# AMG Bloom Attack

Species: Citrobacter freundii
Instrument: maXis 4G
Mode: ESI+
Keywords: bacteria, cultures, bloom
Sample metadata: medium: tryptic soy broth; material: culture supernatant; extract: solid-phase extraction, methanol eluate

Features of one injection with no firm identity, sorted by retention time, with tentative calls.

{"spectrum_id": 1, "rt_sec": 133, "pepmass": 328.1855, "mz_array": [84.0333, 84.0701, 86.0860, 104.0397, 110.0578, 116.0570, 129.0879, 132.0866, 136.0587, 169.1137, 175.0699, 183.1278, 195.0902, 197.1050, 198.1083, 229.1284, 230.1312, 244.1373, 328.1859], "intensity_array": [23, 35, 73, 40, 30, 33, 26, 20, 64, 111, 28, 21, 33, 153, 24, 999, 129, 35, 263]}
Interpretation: Candidate ion formulas, none certain: C15H26N3O5+ (score 0.08, explains 51%).

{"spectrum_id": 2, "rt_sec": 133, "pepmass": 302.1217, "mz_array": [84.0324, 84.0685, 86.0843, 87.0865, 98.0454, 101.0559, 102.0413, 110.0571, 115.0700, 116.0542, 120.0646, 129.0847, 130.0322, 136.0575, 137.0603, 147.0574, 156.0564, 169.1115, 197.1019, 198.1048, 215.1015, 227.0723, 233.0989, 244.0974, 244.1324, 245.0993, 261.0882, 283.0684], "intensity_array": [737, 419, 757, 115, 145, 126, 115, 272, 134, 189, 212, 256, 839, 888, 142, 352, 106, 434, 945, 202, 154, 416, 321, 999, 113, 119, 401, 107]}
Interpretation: Low-mass fragments fit 120.0646 C4H10NO3+.

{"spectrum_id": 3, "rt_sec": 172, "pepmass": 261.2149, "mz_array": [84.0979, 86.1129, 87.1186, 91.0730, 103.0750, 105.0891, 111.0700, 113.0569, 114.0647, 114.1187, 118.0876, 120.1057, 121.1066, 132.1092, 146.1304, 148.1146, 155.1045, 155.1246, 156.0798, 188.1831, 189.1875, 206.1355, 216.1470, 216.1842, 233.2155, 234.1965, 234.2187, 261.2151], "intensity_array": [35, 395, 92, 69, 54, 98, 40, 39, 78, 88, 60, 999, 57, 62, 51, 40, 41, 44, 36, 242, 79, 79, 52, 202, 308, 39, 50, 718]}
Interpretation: Low-mass fragments fit 105.0891 C5H13O2+.
